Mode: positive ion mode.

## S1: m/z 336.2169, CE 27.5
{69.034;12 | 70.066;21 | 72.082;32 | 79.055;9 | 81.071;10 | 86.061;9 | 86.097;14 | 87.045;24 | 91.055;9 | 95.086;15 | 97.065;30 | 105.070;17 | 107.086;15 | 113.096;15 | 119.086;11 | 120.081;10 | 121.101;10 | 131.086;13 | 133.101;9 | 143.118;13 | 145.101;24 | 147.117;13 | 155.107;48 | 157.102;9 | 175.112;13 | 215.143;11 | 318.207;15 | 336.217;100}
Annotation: Ion C19H30NO4+, likely [M+H]+ of C19H29NO4; structure open.
Peak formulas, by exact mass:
- 69.034 = C4H5O+
- 70.066 = C4H8N+
- 72.082 = C4H10N+
- 79.055 = C6H7+
- 81.071 = C6H9+
- 86.061 = C4H8NO+
- 86.097 = C5H12N+
- 87.045 = C4H7O2+
- 91.055 = C7H7+
- 95.086 = C7H11+
- 97.065 = C6H9O+
- 105.070 = C8H9+
- 107.086 = C8H11+
- 113.096 = C7H13O+
- 119.086 = C9H11+
- 120.081 = C8H10N+
- 121.101 = C9H13+
- 131.086 = C10H11+
- 133.101 = C10H13+
- 145.101 = C11H13+
- 147.117 = C11H15+
- 155.107 = C9H15O2+
- 157.102 = C12H13+
- 175.112 = C12H15O+
- 215.143 = C15H19O+
- 318.207 = C19H28NO3+ (H2O lost)
- 336.217 = precursor

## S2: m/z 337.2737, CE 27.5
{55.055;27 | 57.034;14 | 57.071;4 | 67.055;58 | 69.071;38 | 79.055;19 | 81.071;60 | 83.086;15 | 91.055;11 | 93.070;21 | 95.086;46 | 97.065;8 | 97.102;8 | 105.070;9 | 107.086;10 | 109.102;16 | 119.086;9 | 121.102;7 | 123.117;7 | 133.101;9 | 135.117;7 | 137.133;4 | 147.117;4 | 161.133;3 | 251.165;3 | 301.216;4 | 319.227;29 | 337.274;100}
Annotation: A weak lead: MG 18:2, C21H38O4, [M+H-H2O]+.
Peak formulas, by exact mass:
- 55.055 = C4H7+
- 57.034 = C3H5O+
- 57.071 = C4H9+
- 67.055 = C5H7+
- 69.071 = C5H9+
- 79.055 = C6H7+
- 81.071 = C6H9+
- 83.086 = C6H11+
- 91.055 = C7H7+
- 93.070 = C7H9+
- 95.086 = C7H11+
- 97.065 = C6H9O+
- 97.102 = C7H13+
- 105.070 = C8H9+
- 107.086 = C8H11+
- 109.102 = C8H13+
- 119.086 = C9H11+
- 121.102 = C9H13+
- 123.117 = C9H15+
- 133.101 = C10H13+
- 135.117 = C10H15+
- 137.133 = C10H17+
- 147.117 = C11H15+
- 161.133 = C12H17+
- 251.165 = C15H23O3+ (C6H14 lost)
- 337.274 = precursor

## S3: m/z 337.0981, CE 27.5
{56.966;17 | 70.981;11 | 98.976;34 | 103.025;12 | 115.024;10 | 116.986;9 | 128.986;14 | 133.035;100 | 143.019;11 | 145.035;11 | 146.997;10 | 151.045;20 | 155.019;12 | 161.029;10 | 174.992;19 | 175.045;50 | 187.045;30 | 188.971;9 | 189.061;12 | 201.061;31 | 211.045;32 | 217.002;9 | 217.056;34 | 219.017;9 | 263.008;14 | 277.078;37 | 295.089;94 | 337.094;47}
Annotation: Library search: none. No confident formula. Mass differences fit C2H2O to 295.089, C2H4O2 to 277.078, C6H10O5 to 175.045.

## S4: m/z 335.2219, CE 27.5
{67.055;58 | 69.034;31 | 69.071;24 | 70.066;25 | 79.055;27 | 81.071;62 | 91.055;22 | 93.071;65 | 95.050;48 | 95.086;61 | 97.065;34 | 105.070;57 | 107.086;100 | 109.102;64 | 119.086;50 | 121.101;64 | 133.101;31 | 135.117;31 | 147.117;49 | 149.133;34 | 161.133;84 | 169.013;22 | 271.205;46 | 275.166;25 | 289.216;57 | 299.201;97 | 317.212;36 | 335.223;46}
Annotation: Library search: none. No confident formula. Mass differences fit H2O to 317.212, 2 H2O to 299.201. By mass alone: 161.133 C12H17+, 149.133 C11H17+, 147.117 C11H15+, 135.117 C10H15+, 133.101 C10H13+, 121.101 C9H13+, 119.086 C9H11+, 109.102 C8H13+, 107.086 C8H11+, 105.070 C8H9+, 97.065 C6H9O+, 95.086 C7H11+, 95.050 C6H7O+, 93.071 C7H9+, 91.055 C7H7+, 81.071 C6H9+. Possible markers: 91.055 (benzyl or tropylium).

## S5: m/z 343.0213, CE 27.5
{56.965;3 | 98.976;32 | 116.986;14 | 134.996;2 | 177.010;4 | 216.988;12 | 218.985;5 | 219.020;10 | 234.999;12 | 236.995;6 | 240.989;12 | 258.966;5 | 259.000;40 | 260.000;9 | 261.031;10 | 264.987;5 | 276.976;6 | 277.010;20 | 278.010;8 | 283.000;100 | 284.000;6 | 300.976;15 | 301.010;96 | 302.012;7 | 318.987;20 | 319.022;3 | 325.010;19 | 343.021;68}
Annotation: Likely metal adduct ion.

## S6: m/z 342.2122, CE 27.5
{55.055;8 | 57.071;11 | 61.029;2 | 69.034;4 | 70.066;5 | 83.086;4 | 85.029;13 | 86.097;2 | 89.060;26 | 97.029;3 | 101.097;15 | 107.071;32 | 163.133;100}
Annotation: Likely CCCCOCCOCCOC1OC(CO)C(O)C(O)C1O or a close isomer (C14H28O8, [M+NH4]+). Class: Organooxygen compounds.
Peak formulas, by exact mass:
- 55.055 = C4H7+
- 57.071 = C4H9+
- 85.029 = C4H5O2+
- 89.060 = C4H9O2+
- 101.097 = C6H13O+
- 107.071 = C4H11O3+
- 163.133 = C8H19O3+
Chance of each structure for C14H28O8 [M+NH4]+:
- CCCCOCCOCCOC1OC(CO)C(O)C(O)C1O 0.74
- something else 0.26

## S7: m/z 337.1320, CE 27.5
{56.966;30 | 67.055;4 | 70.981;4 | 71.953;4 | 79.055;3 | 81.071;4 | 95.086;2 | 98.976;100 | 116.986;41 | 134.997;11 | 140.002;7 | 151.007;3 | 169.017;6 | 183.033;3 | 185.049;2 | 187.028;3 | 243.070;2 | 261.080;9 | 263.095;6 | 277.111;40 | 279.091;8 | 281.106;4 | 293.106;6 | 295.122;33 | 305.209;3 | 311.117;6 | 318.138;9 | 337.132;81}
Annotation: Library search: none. No confident formula. Mass differences fit C2H2O to 295.122, C2H4O2 to 277.111.

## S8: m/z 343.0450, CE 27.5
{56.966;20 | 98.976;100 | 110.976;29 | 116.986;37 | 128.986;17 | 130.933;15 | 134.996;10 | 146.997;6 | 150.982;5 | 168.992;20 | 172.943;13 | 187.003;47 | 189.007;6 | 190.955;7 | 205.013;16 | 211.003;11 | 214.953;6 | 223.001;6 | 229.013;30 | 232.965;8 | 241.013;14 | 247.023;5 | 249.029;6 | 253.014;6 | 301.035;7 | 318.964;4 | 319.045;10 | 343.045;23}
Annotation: Probably not a sample metabolite as such: calcium adduct ion, CaC11H15N2O8+.

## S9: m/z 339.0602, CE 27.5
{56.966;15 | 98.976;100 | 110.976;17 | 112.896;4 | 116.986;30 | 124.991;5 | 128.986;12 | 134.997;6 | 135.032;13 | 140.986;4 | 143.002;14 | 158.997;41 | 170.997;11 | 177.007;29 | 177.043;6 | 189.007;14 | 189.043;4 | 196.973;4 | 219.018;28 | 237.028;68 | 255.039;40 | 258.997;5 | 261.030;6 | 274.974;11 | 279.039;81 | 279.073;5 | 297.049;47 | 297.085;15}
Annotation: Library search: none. No confident formula. Mass differences fit C6H10O5 to 177.007, C6H12O6 to 158.997.

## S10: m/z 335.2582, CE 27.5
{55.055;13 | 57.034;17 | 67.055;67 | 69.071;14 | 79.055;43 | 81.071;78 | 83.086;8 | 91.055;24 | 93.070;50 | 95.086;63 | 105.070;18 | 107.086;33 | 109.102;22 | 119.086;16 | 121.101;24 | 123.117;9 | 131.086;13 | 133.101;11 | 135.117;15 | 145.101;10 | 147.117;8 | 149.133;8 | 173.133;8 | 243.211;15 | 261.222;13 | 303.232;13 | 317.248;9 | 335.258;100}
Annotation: A weak lead: MG 18:3, C21H36O4, [M+H-H2O]+.
Peak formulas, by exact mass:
- 55.055 = C4H7+
- 57.034 = C3H5O+
- 67.055 = C5H7+
- 69.071 = C5H9+
- 79.055 = C6H7+
- 81.071 = C6H9+
- 83.086 = C6H11+
- 91.055 = C7H7+
- 93.070 = C7H9+
- 95.086 = C7H11+
- 105.070 = C8H9+
- 107.086 = C8H11+
- 109.102 = C8H13+
- 119.086 = C9H11+
- 121.101 = C9H13+
- 123.117 = C9H15+
- 131.086 = C10H11+
- 133.101 = C10H13+
- 135.117 = C10H15+
- 145.101 = C11H13+
- 147.117 = C11H15+
- 149.133 = C11H17+
- 173.133 = C13H17+
- 243.211 = C18H27+ (C3H8O3 lost)
- 261.222 = C18H29O+ (C3H6O2 lost)
- 303.232 = C20H31O2+ (CH4O lost)
- 317.248 = C21H33O2+ (H2O lost)
- 335.258 = precursor

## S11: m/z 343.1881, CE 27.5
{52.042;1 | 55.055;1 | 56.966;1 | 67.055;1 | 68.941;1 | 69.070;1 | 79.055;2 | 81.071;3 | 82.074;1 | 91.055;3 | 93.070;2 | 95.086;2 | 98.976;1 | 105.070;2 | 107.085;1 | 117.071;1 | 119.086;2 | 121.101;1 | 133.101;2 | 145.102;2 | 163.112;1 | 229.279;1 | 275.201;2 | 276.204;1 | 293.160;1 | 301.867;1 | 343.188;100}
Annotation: Ion formula probably C19H28NaO4+.
Peak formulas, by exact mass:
- 55.055 = C4H7+
- 67.055 = C5H7+
- 69.070 = C5H9+
- 79.055 = C6H7+
- 81.071 = C6H9+
- 91.055 = C7H7+
- 93.070 = C7H9+
- 95.086 = C7H11+
- 105.070 = C8H9+
- 107.085 = C8H11+
- 117.071 = C9H9+
- 119.086 = C9H11+
- 121.101 = C9H13+
- 133.101 = C10H13+
- 145.102 = C11H13+
- 163.112 = C11H15O+
- 275.201 = C18H27O2+ (CHNaO2 lost)
- 343.188 = precursor

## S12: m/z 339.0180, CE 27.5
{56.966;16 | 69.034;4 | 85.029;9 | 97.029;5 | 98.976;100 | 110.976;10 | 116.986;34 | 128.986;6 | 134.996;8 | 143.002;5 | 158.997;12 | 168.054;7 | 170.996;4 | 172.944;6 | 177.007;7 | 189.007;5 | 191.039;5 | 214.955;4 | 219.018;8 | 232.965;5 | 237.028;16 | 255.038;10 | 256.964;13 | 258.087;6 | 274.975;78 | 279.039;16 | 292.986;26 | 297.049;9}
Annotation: Likely inorganic or metal-containing ion.

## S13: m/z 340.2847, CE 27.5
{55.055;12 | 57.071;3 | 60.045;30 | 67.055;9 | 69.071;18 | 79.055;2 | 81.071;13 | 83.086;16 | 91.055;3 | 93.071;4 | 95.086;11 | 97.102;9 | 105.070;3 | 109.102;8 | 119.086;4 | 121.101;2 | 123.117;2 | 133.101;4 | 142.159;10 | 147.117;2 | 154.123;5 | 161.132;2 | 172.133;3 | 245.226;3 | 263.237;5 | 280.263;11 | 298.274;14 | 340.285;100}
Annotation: Ion C20H38NO3+, likely [M+H]+ of C20H37NO3; structure open. Class: Fatty Acyls.
Peak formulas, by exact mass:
- 55.055 = C4H7+
- 57.071 = C4H9+
- 60.045 = C2H6NO+
- 67.055 = C5H7+
- 69.071 = C5H9+
- 79.055 = C6H7+
- 81.071 = C6H9+
- 83.086 = C6H11+
- 91.055 = C7H7+
- 93.071 = C7H9+
- 95.086 = C7H11+
- 97.102 = C7H13+
- 105.070 = C8H9+
- 109.102 = C8H13+
- 119.086 = C9H11+
- 121.101 = C9H13+
- 123.117 = C9H15+
- 133.101 = C10H13+
- 142.159 = C9H20N+
- 147.117 = C11H15+
- 154.123 = C9H16NO+
- 161.132 = C12H17+
- 172.133 = C9H18NO2+
- 245.226 = C18H29+ (C2H9NO3 lost)
- 263.237 = C18H31O+ (C2H7NO2 lost)
- 340.285 = precursor

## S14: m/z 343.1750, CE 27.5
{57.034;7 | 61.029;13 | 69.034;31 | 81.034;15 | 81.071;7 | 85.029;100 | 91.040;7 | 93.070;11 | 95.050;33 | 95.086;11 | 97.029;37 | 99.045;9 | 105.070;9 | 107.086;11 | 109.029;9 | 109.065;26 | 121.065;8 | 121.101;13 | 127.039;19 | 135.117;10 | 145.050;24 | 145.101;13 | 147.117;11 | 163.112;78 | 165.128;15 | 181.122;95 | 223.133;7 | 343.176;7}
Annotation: Ion C17H27O7+, likely [M+H]+ of C17H26O7; structure open.
Peak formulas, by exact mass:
- 57.034 = C3H5O+
- 61.029 = C2H5O2+
- 69.034 = C4H5O+
- 81.034 = C5H5O+
- 81.071 = C6H9+
- 85.029 = C4H5O2+
- 91.040 = C3H7O3+
- 93.070 = C7H9+
- 95.050 = C6H7O+
- 95.086 = C7H11+
- 97.029 = C5H5O2+
- 99.045 = C5H7O2+
- 105.070 = C8H9+
- 107.086 = C8H11+
- 109.029 = C6H5O2+
- 109.065 = C7H9O+
- 121.065 = C8H9O+
- 121.101 = C9H13+
- 127.039 = C6H7O3+
- 135.117 = C10H15+
- 145.050 = C6H9O4+
- 145.101 = C11H13+
- 147.117 = C11H15+
- 163.112 = C11H15O+
- 165.128 = C11H17O+
- 181.122 = C11H17O2+
- 223.133 = C13H19O3+
- 343.176 = precursor
Chance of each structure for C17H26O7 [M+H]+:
- Jasmolone glucoside, CCC=CCC1=C(C)C(OC2OC(CO)C(O)C(O)C2O)CC1=O 0.13
- something else 0.87

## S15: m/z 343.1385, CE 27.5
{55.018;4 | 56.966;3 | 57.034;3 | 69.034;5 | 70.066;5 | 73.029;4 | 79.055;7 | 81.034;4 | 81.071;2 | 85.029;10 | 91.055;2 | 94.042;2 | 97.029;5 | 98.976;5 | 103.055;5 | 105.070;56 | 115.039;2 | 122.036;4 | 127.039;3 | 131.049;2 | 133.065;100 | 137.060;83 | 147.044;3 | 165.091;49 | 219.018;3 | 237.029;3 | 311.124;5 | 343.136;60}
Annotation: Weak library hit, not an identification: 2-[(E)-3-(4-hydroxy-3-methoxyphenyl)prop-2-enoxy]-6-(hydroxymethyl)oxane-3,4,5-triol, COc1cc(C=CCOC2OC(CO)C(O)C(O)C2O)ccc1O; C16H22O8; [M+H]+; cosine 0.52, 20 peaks. Candidate ion formulas, none certain: C16H23O8+, score 0.88. If right, neutral C16H22O8, [M+H]+. Under C16H23O8+: fragments: 165.091 C10H13O2+, 137.060 C8H9O2+, 133.065 C9H9O+, 105.070 C8H9+, 103.055 C8H7+, 97.029 C5H5O2+, 85.029 C4H5O2+, 79.055 C6H7+, 73.029 C3H5O2+, 69.034 C4H5O+.

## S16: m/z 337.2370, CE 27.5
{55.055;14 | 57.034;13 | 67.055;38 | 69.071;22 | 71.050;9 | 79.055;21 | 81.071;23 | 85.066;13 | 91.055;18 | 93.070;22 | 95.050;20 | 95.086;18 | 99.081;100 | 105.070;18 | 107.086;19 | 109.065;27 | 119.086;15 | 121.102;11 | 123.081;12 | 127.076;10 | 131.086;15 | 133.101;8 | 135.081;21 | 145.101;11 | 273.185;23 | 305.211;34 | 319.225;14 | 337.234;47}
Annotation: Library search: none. No confident formula. Mass differences fit CH4O to 305.211. By mass alone: 145.101 C11H13+, 135.081 C9H11O+, 133.101 C10H13+, 131.086 C10H11+, 127.076 C7H11O2+, 123.081 C8H11O+, 121.102 C9H13+, 119.086 C9H11+, 109.065 C7H9O+, 107.086 C8H11+, 105.070 C8H9+, 99.081 C6H11O+, 95.086 C7H11+, 95.050 C6H7O+, 93.070 C7H9+, 91.055 C7H7+, 85.066 C5H9O+, 81.071 C6H9+, 79.055 C6H7+. Possible markers: 91.055 (benzyl or tropylium).

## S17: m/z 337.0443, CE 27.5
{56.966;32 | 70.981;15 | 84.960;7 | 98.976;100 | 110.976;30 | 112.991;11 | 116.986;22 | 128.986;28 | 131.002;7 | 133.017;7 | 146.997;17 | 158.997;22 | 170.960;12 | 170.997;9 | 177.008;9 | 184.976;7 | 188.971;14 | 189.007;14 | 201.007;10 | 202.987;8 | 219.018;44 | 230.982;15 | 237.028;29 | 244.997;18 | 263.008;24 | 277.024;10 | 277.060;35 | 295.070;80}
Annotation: Probably not a sample metabolite as such: calcium adduct ion, CaC10H17O10+.

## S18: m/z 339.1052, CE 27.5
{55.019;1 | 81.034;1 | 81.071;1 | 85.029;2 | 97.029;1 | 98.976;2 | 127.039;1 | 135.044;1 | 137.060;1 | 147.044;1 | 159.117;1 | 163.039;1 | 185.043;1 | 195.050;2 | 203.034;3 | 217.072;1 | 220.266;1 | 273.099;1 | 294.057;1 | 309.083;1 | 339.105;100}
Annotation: Ion formula probably C14H20NaO8+.
Peak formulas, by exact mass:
- 55.019 = C3H3O+
- 81.034 = C5H5O+
- 81.071 = C6H9+
- 85.029 = C4H5O2+
- 97.029 = C5H5O2+
- 127.039 = C6H7O3+
- 135.044 = C8H7O2+
- 137.060 = C8H9O2+
- 147.044 = C9H7O2+
- 159.117 = C12H15+
- 163.039 = C9H7O3+
- 185.043 = C6H10NaO5+
- 195.050 = C6H11O7+
- 203.034 = C11H7O4+
- 217.072 = C9H13O6+
- 339.105 = precursor
Chance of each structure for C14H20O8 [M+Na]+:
- Hydroxytyrosol 1-O-glucoside, OCC1OC(OCCc2ccc(O)c(O)c2)C(O)C(O)C1O 0.05
- 2-Hydroxy-4-(2-hydroxyethyl)phenyl-beta-D-glucopyranoside, OCCc1ccc(OC2OC(CO)C(O)C(O)C2O)c(O)c1 0.04
- COc1ccccc1OC1OC(CO)C(O)C(O)C(O)C1O 0.04
- 3,4-Dimethoxyphenyl beta-D-glucoside, COc1ccc(OC2OC(CO)C(O)C(O)C2O)cc1OC 0.04
- something else 0.83

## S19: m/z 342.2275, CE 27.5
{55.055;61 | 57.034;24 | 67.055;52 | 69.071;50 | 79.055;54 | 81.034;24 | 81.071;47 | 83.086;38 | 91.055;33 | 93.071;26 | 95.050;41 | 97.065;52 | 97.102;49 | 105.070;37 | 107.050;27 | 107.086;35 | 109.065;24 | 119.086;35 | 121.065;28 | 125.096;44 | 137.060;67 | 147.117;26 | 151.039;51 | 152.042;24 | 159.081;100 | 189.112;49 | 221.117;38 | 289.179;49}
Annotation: Ion C18H32NO5+, likely [M+NH4]+ of C18H28O5; structure open.
Peak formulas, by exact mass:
- 55.055 = C4H7+
- 57.034 = C3H5O+
- 67.055 = C5H7+
- 69.071 = C5H9+
- 79.055 = C6H7+
- 81.034 = C5H5O+
- 81.071 = C6H9+
- 83.086 = C6H11+
- 91.055 = C7H7+
- 93.071 = C7H9+
- 95.050 = C6H7O+
- 97.065 = C6H9O+
- 97.102 = C7H13+
- 105.070 = C8H9+
- 107.050 = C7H7O+
- 107.086 = C8H11+
- 109.065 = C7H9O+
- 119.086 = C9H11+
- 121.065 = C8H9O+
- 125.096 = C8H13O+
- 137.060 = C8H9O2+
- 147.117 = C11H15+
- 151.039 = C8H7O3+
- 159.081 = C11H11O+
- 189.112 = C9H17O4+

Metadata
Species named by the depositors: Boehmeria nivea
MS platform: Q Exactive
Study: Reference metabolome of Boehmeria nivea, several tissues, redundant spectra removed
